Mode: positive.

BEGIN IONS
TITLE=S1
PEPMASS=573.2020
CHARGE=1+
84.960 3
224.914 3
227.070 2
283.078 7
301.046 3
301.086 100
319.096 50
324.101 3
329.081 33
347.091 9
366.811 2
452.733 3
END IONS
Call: Formula candidates: C35H29N2O6+ 0.31. Retention time: 2.6 min.

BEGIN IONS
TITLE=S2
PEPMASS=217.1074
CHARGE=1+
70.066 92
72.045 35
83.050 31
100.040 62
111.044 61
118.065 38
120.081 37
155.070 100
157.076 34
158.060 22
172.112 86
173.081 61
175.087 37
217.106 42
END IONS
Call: Low-mass fragments fit 173.081 C8H13O4+, 157.076 C10H9N2+, 155.070 C8H11O3+, 120.081 C8H10N+, 118.065 C8H8N+, 111.044 C6H7O2+. Commonly read as 120.081 (phenylalanine immonium), though other structures fit. Retention time: 2.6 min.

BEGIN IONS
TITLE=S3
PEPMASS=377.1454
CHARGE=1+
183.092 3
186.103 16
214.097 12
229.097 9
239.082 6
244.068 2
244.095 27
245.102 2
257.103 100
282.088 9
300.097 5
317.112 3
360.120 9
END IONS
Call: Likely Riboflavin, Cc1cc2nc3c(=O)[nH]c(=O)nc-3n(CC(O)C(O)C(O)CO)c2cc1C (C17H20N4O6, [M+H]+). Likely class: Pteridines and derivatives. (p = 0.81). Retention time: 2.7 min.
Candidates for C17H20N4O6 [M+H]+, with the chance of each: Riboflavin, Cc1cc2nc3c(=O)[nH]c(=O)nc-3n(CC(O)C(O)C(O)CO)c2cc1C 81%; other 19%
Peak assignments: 186.103 = C11H12N3+ (C6H9NO6 lost); 214.097 = C12H12N3O+ (C5H9NO5 lost); 229.097 = C13H13N2O2+ (C4H8N2O4 lost); 239.082 = C14H11N2O2+ (C3H10N2O4 lost); 282.088 = C15H12N3O3+ (C2H9NO3 lost); 360.120 = C17H18N3O6+ (NH3 lost)

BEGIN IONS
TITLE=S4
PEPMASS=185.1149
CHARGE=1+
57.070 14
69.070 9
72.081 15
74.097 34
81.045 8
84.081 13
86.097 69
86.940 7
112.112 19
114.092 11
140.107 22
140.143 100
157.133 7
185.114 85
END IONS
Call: Low-mass fragments fit 140.107 C8H14NO+, 114.092 C6H12NO+, 112.112 C7H14N+. Retention time: 2.7 min.

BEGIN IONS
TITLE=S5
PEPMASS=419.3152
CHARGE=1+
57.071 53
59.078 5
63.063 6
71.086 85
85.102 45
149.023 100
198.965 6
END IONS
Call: C26H43O4+; most likely C26H42O4 as [M+H]+. No structure assigned. Likely class: Benzene and substituted derivatives. (p = 0.98). Retention time: 2.8 min.
Candidates for C26H42O4 [M+H]+, with the chance of each: Diisononyl phthalate, CC(C)CCCCCCOC(=O)c1ccccc1C(=O)OCCCCCCC(C)C 30%; Bis(3,5,5-trimethylhexyl) phthalate, CC(CCOC(=O)c1ccccc1C(=O)OCCC(C)CC(C)(C)C)CC(C)(C)C 5%; bis(2,4-dimethylheptyl) benzene-1,2-dicarboxylate, CCCC(C)CC(C)COC(=O)c1ccccc1C(=O)OCC(C)CC(C)CCC 3%; other 62%
Peak assignments: 57.071 = C4H9+; 71.086 = C5H11+; 85.102 = C6H13+; 149.023 = C8H5O3+

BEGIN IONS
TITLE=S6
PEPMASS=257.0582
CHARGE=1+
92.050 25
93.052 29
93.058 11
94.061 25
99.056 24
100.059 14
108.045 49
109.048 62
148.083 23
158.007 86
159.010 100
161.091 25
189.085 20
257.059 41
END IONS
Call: Low-mass fragments fit 108.045 C6H6NO+, 99.056 C4H7N2O+, 92.050 C6H6N+. Retention time: 2.8 min.

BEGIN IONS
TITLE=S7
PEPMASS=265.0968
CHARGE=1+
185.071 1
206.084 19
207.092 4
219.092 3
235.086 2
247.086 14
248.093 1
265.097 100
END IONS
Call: Likely Perlolyrine, OCc1ccc(-c2nccc3c2[nH]c2ccccc23)o1 (C16H12N2O2, [M+H]+). (p = 0.74). Retention time: 2.9 min.
Candidates for C16H12N2O2 [M+H]+, with the chance of each: Perlolyrine, OCc1ccc(-c2nccc3c2[nH]c2ccccc23)o1 74%; other 26%
Peak assignments: 185.071 = C11H9N2O+ (C5H4O lost); 206.084 = C14H10N2+•; 207.092 = C14H11N2+ (C2H2O2 lost); 219.092 = C15H11N2+ (CH2O2 lost); 235.086 = C15H11N2O+ (CH2O lost); 247.086 = C16H11N2O+ (H2O lost); 265.097 = C16H13N2O2+ precursor

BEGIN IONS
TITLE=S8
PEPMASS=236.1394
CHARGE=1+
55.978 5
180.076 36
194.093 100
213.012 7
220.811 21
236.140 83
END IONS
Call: Best ion formula, uncertain: C12H18N3O2+. (p = 0.67). Retention time: 2.9 min.
Peak assignments: 180.076 = C8H10N3O2+ (C4H8 lost); 194.093 = C9H12N3O2+ (C3H6 lost); 236.140 = C12H18N3O2+ precursor

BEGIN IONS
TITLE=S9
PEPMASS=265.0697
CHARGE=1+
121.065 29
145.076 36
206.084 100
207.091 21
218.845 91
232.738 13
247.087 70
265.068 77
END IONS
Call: Composition C12H10N4NaO2+; not identified further. This ion alone may not settle the call. Retention time: 2.9 min.

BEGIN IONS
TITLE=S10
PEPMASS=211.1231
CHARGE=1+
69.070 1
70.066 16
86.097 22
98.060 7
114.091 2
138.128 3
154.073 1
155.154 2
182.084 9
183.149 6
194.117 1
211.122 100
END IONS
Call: C14H15N2+; most likely C14H14N2 as [M+H]+. No structure assigned. Retention time: 2.9 min.

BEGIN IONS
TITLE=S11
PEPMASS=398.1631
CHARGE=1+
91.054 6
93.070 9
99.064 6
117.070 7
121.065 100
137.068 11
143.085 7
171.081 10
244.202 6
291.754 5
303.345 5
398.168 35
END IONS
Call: Formula candidates: C19H28NO6S+ 0.51. If C19H28NO6S+: fragment formulas: 171.081 C12H11O+, 143.085 C11H11+, 121.065 C8H9O+, 117.070 C9H9+, 93.070 C7H9+, 91.054 C7H7+. Retention time: 3.0 min.

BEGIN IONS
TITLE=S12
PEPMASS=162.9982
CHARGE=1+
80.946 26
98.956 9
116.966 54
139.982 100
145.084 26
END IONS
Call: Likely inorganic or metal-containing ion. (p = 0.80). Retention time: 3.0 min.

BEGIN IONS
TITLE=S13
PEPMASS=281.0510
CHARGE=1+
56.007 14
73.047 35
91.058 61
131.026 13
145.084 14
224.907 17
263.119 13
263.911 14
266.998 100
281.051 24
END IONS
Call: Likely siloxane background ion. (p = 0.95). Retention time: 3.0 min.

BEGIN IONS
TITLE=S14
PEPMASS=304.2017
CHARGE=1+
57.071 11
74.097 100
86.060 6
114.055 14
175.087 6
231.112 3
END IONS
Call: Low-mass fragments fit 114.055 C5H8NO2+, 86.060 C4H8NO+. Retention time: 3.0 min.

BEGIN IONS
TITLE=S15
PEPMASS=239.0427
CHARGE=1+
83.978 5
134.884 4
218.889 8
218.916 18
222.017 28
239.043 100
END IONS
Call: Likely inorganic or metal-containing ion. (p = 0.65). Retention time: 3.0 min.

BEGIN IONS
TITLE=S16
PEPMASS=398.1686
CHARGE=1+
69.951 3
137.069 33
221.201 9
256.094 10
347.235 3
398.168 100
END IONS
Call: Best ion formula, uncertain: C19H25N3NaO5+. (p = 0.76). Retention time: 3.1 min.
Peak assignments: 137.069 = C5H10N2NaO+; 398.168 = C19H25N3NaO5+ precursor

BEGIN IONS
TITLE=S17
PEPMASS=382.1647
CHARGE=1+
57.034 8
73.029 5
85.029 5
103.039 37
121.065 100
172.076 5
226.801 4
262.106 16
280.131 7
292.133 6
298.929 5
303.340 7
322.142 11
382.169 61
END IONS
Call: Formula candidates: C22H24NO5+ 0.94. If C22H24NO5+: main product ions: 292.133 C19H18NO2+, 172.076 C11H10NO+, 121.065 C8H9O+, 103.039 C4H7O3+, 85.029 C4H5O2+, 73.029 C3H5O2+, 57.034 C3H5O+. Retention time: 3.1 min.

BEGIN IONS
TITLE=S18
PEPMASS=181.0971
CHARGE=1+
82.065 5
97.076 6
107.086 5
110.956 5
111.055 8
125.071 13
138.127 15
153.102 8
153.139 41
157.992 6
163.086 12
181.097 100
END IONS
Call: Best ion formula, uncertain: C9H13N2O2+. Retention time: 3.1 min.

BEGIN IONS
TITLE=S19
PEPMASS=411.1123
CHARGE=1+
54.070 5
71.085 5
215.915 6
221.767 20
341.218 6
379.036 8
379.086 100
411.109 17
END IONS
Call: Formula candidates: C20H19N4O4S+ 0.13. Mass differences fit CH4O to 379.086. Retention time: 3.1 min.

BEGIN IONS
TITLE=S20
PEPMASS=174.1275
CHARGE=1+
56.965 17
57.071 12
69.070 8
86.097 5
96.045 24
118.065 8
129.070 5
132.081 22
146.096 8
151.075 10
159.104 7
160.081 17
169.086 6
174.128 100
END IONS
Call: Composition C12H16N+; not identified further. Retention time: 3.1 min.

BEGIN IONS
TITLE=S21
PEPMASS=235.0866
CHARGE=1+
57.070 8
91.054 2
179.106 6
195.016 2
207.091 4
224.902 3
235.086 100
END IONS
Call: Best ion formula, uncertain: C15H11N2O+. A better scan would help confirm this. Retention time: 3.2 min.

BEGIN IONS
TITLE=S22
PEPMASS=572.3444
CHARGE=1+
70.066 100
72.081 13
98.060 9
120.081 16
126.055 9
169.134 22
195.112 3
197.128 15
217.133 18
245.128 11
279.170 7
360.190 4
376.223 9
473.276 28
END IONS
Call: Tentatively CC(C)CC(NC(=O)C(Cc1ccccc1)NC(=O)C1CCCN1C(=O)C1CCCN1C(=O)C(N)C(C)C)C(=O)O or a related isomer (C30H45N5O6, [M+H]+). Likely class: Polypeptides. (p = 0.61). Retention time: 3.2 min.
Candidates for C30H45N5O6 [M+H]+, with the chance of each: CC(C)CC(NC(=O)C(Cc1ccccc1)NC(=O)C1CCCN1C(=O)C1CCCN1C(=O)C(N)C(C)C)C(=O)O 61%; other 39%
Peak assignments: 70.066 = C4H8N+; 72.081 = C4H10N+; 98.060 = C5H8NO+; 120.081 = C8H10N+; 126.055 = C6H8NO2+; 169.134 = C9H17N2O+; 197.128 = C10H17N2O2+; 217.133 = C13H17N2O+; 245.128 = C14H17N2O2+; 279.170 = C15H23N2O3+; 376.223 = C20H30N3O4+ (C10H16N2O2 lost); 473.276 = C25H37N4O5+ (C5H9NO lost)

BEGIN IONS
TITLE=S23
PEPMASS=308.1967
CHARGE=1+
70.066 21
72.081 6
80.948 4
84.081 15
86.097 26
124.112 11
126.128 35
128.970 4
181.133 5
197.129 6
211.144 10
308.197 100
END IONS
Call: C16H26N3O3+; most likely C16H25N3O3 as [M+H]+. No structure assigned. (p = 0.73). Retention time: 3.2 min.
Candidates for C16H25N3O3 [M+H]+, with the chance of each: CC(C)C1C(=O)N2CCCC2C(=O)N2CCCC2C(=O)N1C (in silico) 13%; other 87%
Peak assignments: 70.066 = C4H8N+; 72.081 = C4H10N+; 84.081 = C5H10N+; 86.097 = C5H12N+; 124.112 = C8H14N+ (C8H12N2O3 lost); 126.128 = C8H16N+ (C8H10N2O3 lost); 181.133 = C10H17N2O+ (C6H9NO2 lost); 197.129 = C10H17N2O2+ (C6H9NO lost); 211.144 = C11H19N2O2+ (C5H7NO lost); 308.197 = C16H26N3O3+ precursor

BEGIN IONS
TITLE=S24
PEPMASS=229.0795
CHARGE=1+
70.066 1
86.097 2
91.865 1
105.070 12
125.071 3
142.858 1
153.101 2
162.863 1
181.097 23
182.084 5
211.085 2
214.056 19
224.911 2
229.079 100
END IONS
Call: Unknown. Retention time: 3.3 min.

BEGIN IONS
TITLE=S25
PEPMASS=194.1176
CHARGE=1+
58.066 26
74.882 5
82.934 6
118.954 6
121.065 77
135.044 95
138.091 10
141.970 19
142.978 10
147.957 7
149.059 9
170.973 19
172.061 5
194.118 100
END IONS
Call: C11H16NO2+; most likely C11H15NO2 as [M+H]+. No structure assigned. (p = 0.73). Retention time: 3.3 min.
Peak assignments: 58.066 = C3H8N+ (C8H8O2 lost); 121.065 = C8H9O+ (C3H7NO lost); 135.044 = C8H7O2+ (C3H9N lost); 138.091 = C8H12NO+ (C3H4O lost); 149.059 = C9H9O2+ (C2H7N lost); 194.118 = C11H16NO2+ precursor

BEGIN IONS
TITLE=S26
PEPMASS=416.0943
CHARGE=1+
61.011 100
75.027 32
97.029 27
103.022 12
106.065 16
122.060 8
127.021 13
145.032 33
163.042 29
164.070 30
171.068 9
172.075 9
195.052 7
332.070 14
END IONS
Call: C16H22N3O6S2+; most likely C16H21N3O6S2 as [M+H]+. No structure assigned. (p = 0.86). Retention time: 3.3 min.
Candidates for C16H21N3O6S2 [M+H]+, with the chance of each: CSCC1OC(Nc2ccc(S(=O)(=O)Nc3cc(C)on3)cc2)C(O)C1O (in silico) 17%; other 83%
Peak assignments: 61.011 = C2H5S+; 75.027 = C3H7S+; 97.029 = C5H5O2+; 103.022 = C4H7OS+; 106.065 = C7H8N+; 122.060 = C7H8NO+; 127.021 = C6H7OS+; 145.032 = C6H9O2S+; 163.042 = C6H11O3S+; 164.070 = C9H10NO2+; 172.075 = C11H10NO+; 332.070 = C15H14N3O4S+ (CH8O2S lost)

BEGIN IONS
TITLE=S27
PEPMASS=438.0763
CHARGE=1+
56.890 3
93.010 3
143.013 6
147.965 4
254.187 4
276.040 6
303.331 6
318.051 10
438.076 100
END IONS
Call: Best ion formula, uncertain: C16H21N3NaO6S2+. This ion alone may not settle the call. Retention time: 3.3 min.

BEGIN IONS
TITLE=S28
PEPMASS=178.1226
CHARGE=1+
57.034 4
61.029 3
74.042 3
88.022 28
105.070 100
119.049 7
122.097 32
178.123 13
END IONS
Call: Likely N-Phenethylpropionamide, CCC(=O)NCCc1ccccc1 (C11H15NO, [M+H]+). (p = 0.76). Retention time: 3.4 min.
Candidates for C11H15NO [M+H]+, with the chance of each: N-Phenethylpropionamide, CCC(=O)NCCc1ccccc1 76%; other 24%
Peak assignments: 105.070 = C8H9+ (piece *CCc1ccccc1); 119.049 = C8H7O+ (C3H9N lost); 122.097 = C8H12N+ (piece *NCCc1ccccc1); 178.123 = C11H16NO+ precursor

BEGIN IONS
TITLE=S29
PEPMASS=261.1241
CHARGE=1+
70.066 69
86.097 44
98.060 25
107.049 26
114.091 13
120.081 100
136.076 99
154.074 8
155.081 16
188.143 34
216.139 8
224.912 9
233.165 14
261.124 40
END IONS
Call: Likely cyclo(tyrosyl-prolyl), O=C1NC(Cc2ccc(O)cc2)C(=O)N2CCCC12 or a close isomer (C14H16N2O3, [M+H]+). Likely class: Carboxylic acids and derivatives. (p = 0.90). Retention time: 3.4 min.
Candidates for C14H16N2O3 [M+H]+, with the chance of each: cyclo(tyrosyl-prolyl), O=C1NC(Cc2ccc(O)cc2)C(=O)N2CCCC12 90%; O=C1NC2CCCN(C2=O)C1Cc1ccc(O)cc1 6%; other 4%
Peak assignments: 70.066 = C4H8N+ (C10H9NO3 lost); 86.097 = C5H12N+ (C9H5NO3 lost); 98.060 = C5H8NO+ (C9H9NO2 lost); 107.049 = C7H7O+ (C7H10N2O2 lost); 114.091 = C6H12NO+ (C8H5NO2 lost); 120.081 = C8H10N+ (C6H7NO3 lost); 136.076 = C8H10NO+ (C6H7NO2 lost); 155.081 = C7H11N2O2+ (C7H6O lost); 261.124 = C14H17N2O3+ precursor

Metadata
Organism: Bacillus subtilis
Mass spectrometer: Q Exactive HF
Preparation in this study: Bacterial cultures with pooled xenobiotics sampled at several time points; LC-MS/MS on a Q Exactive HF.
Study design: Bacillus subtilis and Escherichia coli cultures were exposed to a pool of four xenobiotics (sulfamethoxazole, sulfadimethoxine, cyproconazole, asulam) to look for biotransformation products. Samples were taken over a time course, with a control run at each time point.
Sample: time: time point 8; method: Q Exactive HF
Title: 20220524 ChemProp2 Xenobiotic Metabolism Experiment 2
Keywords: cyproconazole, Asulam, sulfamethoxazole, sulfadimethoxine
